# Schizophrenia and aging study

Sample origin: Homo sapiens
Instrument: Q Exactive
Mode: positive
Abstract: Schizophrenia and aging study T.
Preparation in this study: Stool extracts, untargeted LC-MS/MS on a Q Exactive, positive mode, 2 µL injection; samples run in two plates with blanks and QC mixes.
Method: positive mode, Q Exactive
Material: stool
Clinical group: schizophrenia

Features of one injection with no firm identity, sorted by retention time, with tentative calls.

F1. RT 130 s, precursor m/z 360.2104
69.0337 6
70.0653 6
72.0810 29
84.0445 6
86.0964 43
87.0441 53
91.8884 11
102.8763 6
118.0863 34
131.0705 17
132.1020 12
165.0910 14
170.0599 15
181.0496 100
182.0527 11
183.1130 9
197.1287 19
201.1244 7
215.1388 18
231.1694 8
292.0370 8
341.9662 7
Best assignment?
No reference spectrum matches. No formula scored well. Fragments with one fitting formula: 132.1020 C6H14NO2+, 131.0705 C6H11O3+, 118.0863 C5H12NO2+, 87.0441 C4H7O2+, 86.0964 C5H12N+, 84.0445 C4H6NO+, 72.0810 C4H10N+, 70.0653 C4H8N+, 69.0337 C4H5O+.

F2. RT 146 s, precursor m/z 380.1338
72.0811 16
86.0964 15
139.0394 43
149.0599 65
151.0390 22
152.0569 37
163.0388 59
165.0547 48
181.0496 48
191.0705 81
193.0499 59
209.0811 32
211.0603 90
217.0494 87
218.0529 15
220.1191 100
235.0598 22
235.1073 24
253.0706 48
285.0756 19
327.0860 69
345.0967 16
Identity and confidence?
Ion C18H22NO8+, likely [M+NH4]+ of C18H18O8; structure open. Estimated probability 0.97.
Peaks:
345.0967 C18H17O7+
327.0860 C18H15O6+
285.0756 C16H13O5+
253.0706 C12H13O6+
235.0598 C12H11O5+
217.0494 C12H9O4+
211.0603 C10H11O5+
209.0811 C11H13O4+
193.0499 C10H9O4+
191.0705 C11H11O3+
181.0496 C9H9O4+
165.0547 C9H9O3+
163.0388 C9H7O3+
151.0390 C8H7O3+
149.0599 C9H9O2+
139.0394 C7H7O3+

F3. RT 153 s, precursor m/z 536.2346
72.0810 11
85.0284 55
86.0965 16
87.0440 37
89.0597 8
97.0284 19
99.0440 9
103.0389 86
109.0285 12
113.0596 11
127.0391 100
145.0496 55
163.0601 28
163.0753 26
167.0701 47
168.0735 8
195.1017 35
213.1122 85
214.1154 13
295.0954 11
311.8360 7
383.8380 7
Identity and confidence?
Ion C23H38NO13+, likely [M+NH4]+ of C23H34O13; structure open. Estimated probability 0.90.
Peaks:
213.1122 C11H17O4+
195.1017 C11H15O3+
167.0701 C9H11O3+
163.0753 C10H11O2+
163.0601 C6H11O5+
145.0496 C6H9O4+
127.0391 C6H7O3+
113.0596 C6H9O2+
109.0285 C6H5O2+
103.0389 C4H7O3+
99.0440 C5H7O2+
97.0284 C5H5O2+
89.0597 C4H9O2+
87.0440 C4H7O2+
85.0284 C4H5O2+

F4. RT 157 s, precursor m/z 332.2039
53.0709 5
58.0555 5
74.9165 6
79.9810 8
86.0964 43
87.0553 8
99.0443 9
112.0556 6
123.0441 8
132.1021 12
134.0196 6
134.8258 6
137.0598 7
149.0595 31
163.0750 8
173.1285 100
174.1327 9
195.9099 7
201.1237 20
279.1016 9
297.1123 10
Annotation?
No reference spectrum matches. No formula scored well. Fragments with one fitting formula: 173.1285 C8H17N2O2+, 132.1021 C6H14NO2+, 123.0441 C7H7O2+, 99.0443 C5H7O2+, 87.0553 C3H7N2O+, 86.0964 C5H12N+.

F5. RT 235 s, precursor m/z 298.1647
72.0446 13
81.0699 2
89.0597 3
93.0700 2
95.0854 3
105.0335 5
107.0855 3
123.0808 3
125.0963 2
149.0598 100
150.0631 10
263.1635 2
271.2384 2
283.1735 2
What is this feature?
Ion C15H24NO5+, likely [M+NH4]+ of C15H20O5; structure open. Estimated probability 0.84.
Structure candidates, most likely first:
21% 2-[2-(2-ethenoxyethoxy)ethoxy]ethyl benzoate, C=COCCOCCOCCOC(=O)c1ccccc1 as [M+NH4]+
4% 2-[2-[2-(2-aminoethoxy)ethoxy]ethoxy]ethyl benzoate, NCCOCCOCCOCCOC(=O)c1ccccc1 as [M+H]+
75% not listed
Peaks:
149.0598 C9H9O2+
105.0335 C7H5O+
